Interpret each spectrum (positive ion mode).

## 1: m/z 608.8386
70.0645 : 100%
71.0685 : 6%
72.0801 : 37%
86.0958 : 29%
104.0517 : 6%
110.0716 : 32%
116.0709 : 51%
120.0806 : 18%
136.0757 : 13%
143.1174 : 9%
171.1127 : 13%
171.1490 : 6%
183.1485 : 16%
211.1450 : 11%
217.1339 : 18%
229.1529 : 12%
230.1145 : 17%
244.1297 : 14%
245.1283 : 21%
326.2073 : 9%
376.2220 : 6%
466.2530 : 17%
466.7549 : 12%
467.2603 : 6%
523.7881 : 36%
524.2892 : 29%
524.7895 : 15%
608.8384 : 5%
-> Small ions: 171.1127 C8H15N2O2+, 136.0757 C8H10NO+, 120.0806 C8H10N+, 116.0709 C5H10NO2+, 110.0716 C5H8N3+. Commonly read as 120.0806 (phenylalanine immonium), 110.0716 (histidine immonium), though other structures fit. No confident formula. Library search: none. Observed at 584 s.

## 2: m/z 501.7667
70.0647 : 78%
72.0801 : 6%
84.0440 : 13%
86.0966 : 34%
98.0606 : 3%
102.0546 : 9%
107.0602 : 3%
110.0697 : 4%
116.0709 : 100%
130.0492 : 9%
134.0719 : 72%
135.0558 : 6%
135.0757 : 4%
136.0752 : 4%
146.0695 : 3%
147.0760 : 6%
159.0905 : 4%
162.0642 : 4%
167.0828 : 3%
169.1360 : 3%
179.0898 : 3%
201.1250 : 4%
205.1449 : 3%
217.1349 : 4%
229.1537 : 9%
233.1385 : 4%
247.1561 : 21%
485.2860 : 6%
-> Small ions: 147.0760 C5H11N2O3+, 116.0709 C5H10NO2+, 102.0546 C4H8NO2+, 86.0966 C5H12N+, 84.0440 C4H6NO+, 70.0647 C4H8N+. Commonly read as 86.0966 (leucine or isoleucine immonium), 70.0647 (proline immonium), though other structures fit. No confident formula. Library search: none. Observed at 584 s.

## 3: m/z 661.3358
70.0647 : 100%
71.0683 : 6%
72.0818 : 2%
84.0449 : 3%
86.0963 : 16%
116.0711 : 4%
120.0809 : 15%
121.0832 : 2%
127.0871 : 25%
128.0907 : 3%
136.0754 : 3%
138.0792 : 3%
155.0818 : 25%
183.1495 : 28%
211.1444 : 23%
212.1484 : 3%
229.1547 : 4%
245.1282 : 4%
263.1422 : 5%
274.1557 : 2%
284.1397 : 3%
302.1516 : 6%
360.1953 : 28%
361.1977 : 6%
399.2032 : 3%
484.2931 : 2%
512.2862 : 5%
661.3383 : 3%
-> Best ion formula, uncertain: C32H49N6O7S+. Confidence 0.54. Observed at 585 s.
Assigned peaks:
70.0647: C4H8N+
86.0963: C5H12N+
116.0711: C5H10NO2+
120.0809: C8H10N+
127.0871: C6H11N2O+
155.0818: C7H11N2O2+
183.1495: C10H19N2O+
211.1444: C11H19N2O2+
229.1547: C11H21N2O3+
245.1282: C14H17N2O2+
661.3383: C32H49N6O7S+ (precursor)

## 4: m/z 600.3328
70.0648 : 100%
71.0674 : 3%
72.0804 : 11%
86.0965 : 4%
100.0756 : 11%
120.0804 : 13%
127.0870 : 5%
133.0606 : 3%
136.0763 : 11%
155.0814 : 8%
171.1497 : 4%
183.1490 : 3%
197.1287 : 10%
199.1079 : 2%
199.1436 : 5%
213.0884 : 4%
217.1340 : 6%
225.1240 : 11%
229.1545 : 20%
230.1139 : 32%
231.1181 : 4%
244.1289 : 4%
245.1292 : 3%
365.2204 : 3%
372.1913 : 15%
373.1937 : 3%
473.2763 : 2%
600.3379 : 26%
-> Small ions: 155.0814 C7H11N2O2+, 136.0763 C8H10NO+, 127.0870 C6H11N2O+, 120.0804 C8H10N+, 100.0756 C5H10NO+, 72.0804 C4H10N+, 70.0648 C4H8N+. Commonly read as 70.0648 (proline immonium), though other structures fit. No confident formula. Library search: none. Observed at 584 s.

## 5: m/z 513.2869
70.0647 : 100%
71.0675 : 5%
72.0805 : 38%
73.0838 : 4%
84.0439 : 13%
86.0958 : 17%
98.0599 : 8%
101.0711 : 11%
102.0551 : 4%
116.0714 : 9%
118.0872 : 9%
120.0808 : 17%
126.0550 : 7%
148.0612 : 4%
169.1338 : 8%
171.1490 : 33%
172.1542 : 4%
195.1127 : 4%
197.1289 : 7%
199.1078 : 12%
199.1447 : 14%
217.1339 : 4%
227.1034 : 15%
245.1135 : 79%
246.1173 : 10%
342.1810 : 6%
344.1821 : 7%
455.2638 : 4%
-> Small ions: 169.1338 C9H17N2O+, 126.0550 C6H8NO2+, 120.0808 C8H10N+, 101.0711 C4H9N2O+, 98.0599 C5H8NO+, 84.0439 C4H6NO+, 72.0805 C4H10N+, 70.0647 C4H8N+. Commonly read as 120.0808 (phenylalanine immonium), 70.0647 (proline immonium), though other structures fit. No confident formula. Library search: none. Observed at 584 s.

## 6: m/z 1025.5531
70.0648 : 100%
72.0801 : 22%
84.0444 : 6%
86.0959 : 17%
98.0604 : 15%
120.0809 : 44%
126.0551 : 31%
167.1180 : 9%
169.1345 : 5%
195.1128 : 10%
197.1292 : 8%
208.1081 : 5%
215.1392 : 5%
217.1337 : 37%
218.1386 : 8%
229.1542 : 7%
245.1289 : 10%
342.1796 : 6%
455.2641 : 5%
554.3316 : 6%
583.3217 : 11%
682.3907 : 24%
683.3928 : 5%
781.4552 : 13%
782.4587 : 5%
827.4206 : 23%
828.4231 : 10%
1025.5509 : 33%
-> Small ions: 167.1180 C9H15N2O+, 126.0551 C6H8NO2+, 120.0809 C8H10N+, 98.0604 C5H8NO+, 86.0959 C5H12N+, 84.0444 C4H6NO+, 70.0648 C4H8N+. Commonly read as 120.0809 (phenylalanine immonium), 86.0959 (leucine or isoleucine immonium), 70.0648 (proline immonium), though other structures fit. No confident formula. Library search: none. Observed at 586 s.

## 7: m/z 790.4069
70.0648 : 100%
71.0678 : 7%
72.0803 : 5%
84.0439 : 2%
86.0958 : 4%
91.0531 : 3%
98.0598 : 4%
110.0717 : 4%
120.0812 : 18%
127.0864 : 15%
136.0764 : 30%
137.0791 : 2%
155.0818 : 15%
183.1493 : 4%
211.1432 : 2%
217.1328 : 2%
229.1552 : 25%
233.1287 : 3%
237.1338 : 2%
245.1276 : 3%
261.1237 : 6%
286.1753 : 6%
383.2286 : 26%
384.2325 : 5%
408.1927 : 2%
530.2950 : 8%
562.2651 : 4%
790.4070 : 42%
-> Small ions: 155.0818 C7H11N2O2+, 136.0764 C8H10NO+, 127.0864 C6H11N2O+, 120.0812 C8H10N+, 70.0648 C4H8N+. Commonly read as 136.0764 (tyrosine immonium), 120.0812 (phenylalanine immonium), 70.0648 (proline immonium), though other structures fit. No confident formula. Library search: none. Observed at 582 s.

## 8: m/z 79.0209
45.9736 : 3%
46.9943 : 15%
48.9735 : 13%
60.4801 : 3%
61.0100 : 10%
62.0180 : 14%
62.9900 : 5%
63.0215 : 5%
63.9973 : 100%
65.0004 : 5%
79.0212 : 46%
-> [M+H]+ of C2H6OS, probably Dimethyl sulfoxide, C[S+](C)[O-]. Confidence 0.78. Observed at 580 s.
Ranked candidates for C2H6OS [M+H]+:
Dimethyl sulfoxide, C[S+](C)[O-]: 0.78
none of these: 0.22
Assigned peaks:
46.9943: CH3S+ (CH4O lost)
48.9735: HOS+ (C2H6 lost)
61.0100: C2H5S+ (H2O lost)
62.9900: CH3OS+ (CH4 lost)
79.0212: C2H7OS+ (precursor)

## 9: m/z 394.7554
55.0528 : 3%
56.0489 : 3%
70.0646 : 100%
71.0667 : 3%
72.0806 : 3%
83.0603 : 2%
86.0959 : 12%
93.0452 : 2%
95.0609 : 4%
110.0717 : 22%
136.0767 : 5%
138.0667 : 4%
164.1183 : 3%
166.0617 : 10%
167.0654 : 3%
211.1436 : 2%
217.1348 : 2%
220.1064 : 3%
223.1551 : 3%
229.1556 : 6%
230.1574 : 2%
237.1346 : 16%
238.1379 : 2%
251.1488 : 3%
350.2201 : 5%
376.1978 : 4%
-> Small ions: 110.0717 C5H8N3+, 86.0959 C5H12N+, 70.0646 C4H8N+. Commonly read as 110.0717 (histidine immonium), 70.0646 (proline immonium), though other structures fit. No confident formula. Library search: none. Observed at 581 s.

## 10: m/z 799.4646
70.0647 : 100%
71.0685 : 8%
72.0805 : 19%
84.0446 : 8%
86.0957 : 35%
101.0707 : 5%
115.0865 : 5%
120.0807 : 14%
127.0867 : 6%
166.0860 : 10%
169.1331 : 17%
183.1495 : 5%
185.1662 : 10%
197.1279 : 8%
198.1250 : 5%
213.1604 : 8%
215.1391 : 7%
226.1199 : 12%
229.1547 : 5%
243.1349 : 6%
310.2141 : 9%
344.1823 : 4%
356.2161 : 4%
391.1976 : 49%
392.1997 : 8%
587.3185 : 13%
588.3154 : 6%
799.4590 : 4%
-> Small ions: 127.0867 C6H11N2O+, 120.0807 C8H10N+, 115.0865 C5H11N2O+, 84.0446 C4H6NO+, 72.0805 C4H10N+, 70.0647 C4H8N+. Commonly read as 70.0647 (proline immonium), though other structures fit. No confident formula. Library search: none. Observed at 584 s.

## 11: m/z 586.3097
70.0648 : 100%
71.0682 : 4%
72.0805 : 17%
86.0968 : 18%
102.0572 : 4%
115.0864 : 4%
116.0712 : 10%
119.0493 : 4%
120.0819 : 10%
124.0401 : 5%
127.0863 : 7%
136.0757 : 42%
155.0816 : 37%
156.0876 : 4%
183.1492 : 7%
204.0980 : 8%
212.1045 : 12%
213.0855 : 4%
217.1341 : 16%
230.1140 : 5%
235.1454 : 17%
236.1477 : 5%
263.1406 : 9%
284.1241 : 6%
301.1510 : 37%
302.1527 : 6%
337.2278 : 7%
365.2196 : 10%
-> Best ion formula, uncertain: C26H44N5O10+. This spectrum alone may not be enough to confirm it. Confidence 0.71. Observed at 582 s.
Assigned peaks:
70.0648: C4H8N+
72.0805: C4H10N+
86.0968: C5H12N+
115.0864: C5H11N2O+
116.0712: C5H10NO2+
124.0401: C6H6NO2+
127.0863: C6H11N2O+
136.0757: C8H10NO+
155.0816: C7H11N2O2+
183.1492: C10H19N2O+
204.0980: C7H14N3O4+
212.1045: C11H16O4+•
217.1341: C13H17N2O+
230.1140: C9H16N3O4+
284.1241: C12H18N3O5+
301.1510: C12H21N4O5+
365.2196: C18H29N4O4+

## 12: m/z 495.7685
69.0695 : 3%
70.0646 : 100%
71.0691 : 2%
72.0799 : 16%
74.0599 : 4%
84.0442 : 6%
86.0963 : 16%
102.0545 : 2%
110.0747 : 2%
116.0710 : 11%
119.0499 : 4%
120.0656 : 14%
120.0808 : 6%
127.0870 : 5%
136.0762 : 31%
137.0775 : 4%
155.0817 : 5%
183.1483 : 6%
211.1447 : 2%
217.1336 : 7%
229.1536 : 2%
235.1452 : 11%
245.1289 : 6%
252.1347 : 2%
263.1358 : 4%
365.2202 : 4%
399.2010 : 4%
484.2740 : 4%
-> Small ions: 155.0817 C7H11N2O2+, 136.0762 C8H10NO+, 127.0870 C6H11N2O+, 120.0808 C8H10N+, 120.0656 C4H10NO3+, 116.0710 C5H10NO2+, 86.0963 C5H12N+, 84.0442 C4H6NO+, 70.0646 C4H8N+. Commonly read as 136.0762 (tyrosine immonium), 86.0963 (leucine or isoleucine immonium), 70.0646 (proline immonium), though other structures fit. No confident formula. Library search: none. Observed at 580 s.

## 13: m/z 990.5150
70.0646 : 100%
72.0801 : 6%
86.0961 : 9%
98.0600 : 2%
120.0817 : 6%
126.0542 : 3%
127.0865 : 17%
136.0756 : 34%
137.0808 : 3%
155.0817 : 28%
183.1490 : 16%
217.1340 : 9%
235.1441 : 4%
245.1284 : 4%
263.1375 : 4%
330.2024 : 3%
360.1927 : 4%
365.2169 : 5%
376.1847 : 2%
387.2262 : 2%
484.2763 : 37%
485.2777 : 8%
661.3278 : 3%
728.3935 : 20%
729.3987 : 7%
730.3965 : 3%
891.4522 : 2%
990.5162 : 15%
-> Small ions: 155.0817 C7H11N2O2+, 136.0756 C8H10NO+, 127.0865 C6H11N2O+, 86.0961 C5H12N+, 70.0646 C4H8N+. Commonly read as 136.0756 (tyrosine immonium), 70.0646 (proline immonium), though other structures fit. No confident formula. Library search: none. Observed at 580 s.

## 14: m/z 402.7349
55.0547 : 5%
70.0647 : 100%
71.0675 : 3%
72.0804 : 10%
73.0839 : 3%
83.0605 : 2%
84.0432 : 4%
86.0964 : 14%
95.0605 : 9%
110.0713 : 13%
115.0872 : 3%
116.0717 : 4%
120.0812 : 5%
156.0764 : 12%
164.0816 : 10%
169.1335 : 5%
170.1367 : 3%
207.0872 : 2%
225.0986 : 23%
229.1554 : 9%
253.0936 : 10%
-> Small ions: 156.0764 C6H10N3O2+, 120.0812 C8H10N+, 110.0713 C5H8N3+, 95.0605 C5H7N2+, 86.0964 C5H12N+, 72.0804 C4H10N+, 70.0647 C4H8N+. Commonly read as 70.0647 (proline immonium), though other structures fit. No confident formula. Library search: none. Observed at 584 s.

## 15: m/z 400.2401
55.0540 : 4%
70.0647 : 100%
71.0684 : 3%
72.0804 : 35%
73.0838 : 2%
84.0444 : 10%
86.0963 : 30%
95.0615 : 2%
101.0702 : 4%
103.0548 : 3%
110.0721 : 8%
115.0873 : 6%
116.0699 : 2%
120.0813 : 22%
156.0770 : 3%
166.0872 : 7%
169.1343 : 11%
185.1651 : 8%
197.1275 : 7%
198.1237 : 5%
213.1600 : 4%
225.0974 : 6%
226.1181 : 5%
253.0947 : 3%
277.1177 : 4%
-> Small ions: 169.1343 C9H17N2O+, 120.0813 C8H10N+, 115.0873 C5H11N2O+, 86.0963 C5H12N+, 84.0444 C4H6NO+, 72.0804 C4H10N+, 70.0647 C4H8N+. Commonly read as 120.0813 (phenylalanine immonium), 86.0963 (leucine or isoleucine immonium), 70.0647 (proline immonium), though other structures fit. No confident formula. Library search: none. Observed at 583 s.

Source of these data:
Species: Pseudomonas aeruginosa
Instrument: timsTOF Pro
Run details: strain: isolate CH2682; material: bacterial cell pellet; time: grown to OD600 about 2; medium: LB medium; extract: methanol; method: reversed-phase C18 LC-MS, ESI positive, timsTOF Pro
Data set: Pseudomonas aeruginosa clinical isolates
